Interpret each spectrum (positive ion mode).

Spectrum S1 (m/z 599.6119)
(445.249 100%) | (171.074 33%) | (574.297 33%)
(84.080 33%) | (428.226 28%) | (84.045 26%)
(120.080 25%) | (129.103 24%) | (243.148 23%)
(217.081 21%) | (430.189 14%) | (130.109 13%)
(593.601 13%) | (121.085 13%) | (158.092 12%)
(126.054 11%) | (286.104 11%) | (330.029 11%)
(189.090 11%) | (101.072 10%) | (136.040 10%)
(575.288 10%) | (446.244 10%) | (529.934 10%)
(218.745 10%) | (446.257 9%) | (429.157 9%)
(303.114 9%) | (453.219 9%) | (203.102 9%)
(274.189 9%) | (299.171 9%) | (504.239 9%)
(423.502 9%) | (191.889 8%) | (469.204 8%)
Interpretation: Not annotated. The spectrum may be mixed. Retention 128 s. Energy setting: 15.

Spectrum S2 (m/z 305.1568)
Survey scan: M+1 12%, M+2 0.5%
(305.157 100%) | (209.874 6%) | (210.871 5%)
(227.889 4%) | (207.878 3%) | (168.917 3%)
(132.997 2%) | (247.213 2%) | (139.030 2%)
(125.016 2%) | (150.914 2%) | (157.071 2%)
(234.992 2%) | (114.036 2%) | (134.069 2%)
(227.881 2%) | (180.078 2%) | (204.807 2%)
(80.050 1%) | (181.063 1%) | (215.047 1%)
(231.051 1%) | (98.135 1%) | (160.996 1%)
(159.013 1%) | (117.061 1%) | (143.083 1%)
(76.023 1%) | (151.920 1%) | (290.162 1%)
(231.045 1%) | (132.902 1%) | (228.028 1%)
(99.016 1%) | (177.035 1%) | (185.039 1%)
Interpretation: Unknown. Retention 129 s. Energy setting: 15.

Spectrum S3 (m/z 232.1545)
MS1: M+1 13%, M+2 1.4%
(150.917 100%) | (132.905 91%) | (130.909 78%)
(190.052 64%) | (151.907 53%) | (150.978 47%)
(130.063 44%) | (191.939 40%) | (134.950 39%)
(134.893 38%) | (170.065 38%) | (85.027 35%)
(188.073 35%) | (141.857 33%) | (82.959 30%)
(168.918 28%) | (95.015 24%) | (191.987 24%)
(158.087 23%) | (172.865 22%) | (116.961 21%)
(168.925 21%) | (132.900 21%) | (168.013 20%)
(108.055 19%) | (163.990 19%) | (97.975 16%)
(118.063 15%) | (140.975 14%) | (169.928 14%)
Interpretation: The ion is C11H22NO4+. A better scan would help confirm this. Much of the strong signal is not assigned to this ion. Retention 125 s. Energy setting: 15.

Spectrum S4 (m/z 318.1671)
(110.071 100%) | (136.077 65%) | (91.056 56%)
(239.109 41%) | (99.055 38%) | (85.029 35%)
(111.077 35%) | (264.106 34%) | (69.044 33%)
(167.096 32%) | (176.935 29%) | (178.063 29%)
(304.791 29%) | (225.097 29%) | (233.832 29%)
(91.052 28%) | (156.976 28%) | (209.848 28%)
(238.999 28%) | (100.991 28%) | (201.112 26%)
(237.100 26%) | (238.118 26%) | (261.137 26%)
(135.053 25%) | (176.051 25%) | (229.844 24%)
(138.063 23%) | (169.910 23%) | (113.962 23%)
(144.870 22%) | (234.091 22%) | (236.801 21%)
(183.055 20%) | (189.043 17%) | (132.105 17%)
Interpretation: No confident match or formula. The spectrum may be mixed. Retention 129 s. Energy setting: 15.

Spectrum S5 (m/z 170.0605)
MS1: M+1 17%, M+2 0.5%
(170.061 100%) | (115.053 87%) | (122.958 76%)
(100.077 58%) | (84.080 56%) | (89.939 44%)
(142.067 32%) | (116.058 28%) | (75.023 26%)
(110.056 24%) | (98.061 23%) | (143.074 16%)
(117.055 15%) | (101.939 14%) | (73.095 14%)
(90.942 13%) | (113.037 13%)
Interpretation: The ion is C11H8NO+. A better scan would help confirm this. Much of the strong signal is not assigned to this ion. Retention 121 s. Energy setting: 15.

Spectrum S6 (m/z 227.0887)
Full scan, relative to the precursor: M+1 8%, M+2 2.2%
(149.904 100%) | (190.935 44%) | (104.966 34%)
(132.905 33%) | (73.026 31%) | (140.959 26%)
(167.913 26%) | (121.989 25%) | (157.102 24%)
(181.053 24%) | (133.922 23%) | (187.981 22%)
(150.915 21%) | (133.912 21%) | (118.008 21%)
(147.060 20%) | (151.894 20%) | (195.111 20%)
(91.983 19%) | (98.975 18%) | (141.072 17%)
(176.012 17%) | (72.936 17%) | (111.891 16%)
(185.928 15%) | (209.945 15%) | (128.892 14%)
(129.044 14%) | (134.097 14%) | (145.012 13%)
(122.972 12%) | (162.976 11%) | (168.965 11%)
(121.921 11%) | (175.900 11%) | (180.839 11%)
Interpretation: Not annotated. Retention 130 s. Energy setting: 15.

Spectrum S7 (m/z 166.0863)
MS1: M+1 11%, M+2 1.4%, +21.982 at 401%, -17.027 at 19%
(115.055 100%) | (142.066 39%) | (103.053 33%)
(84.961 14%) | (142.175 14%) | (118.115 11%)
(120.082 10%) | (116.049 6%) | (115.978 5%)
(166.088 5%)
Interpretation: The ion is C9H12NO2+. A better scan would help confirm this. Retention 118 s. Energy setting: 15.

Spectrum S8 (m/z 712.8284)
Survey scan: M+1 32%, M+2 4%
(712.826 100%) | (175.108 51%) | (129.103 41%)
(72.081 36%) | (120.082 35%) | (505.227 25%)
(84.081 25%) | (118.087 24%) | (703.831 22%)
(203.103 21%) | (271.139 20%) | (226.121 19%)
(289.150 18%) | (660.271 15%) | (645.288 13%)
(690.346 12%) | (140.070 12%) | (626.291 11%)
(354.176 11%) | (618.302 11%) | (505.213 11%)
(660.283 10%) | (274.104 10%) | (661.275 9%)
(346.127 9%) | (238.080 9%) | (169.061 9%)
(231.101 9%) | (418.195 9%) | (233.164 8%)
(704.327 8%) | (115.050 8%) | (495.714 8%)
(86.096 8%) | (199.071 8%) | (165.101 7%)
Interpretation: Not annotated. Retention 137 s. Energy setting: 15.

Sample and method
MS platform: Waters SYNAPT G2-S
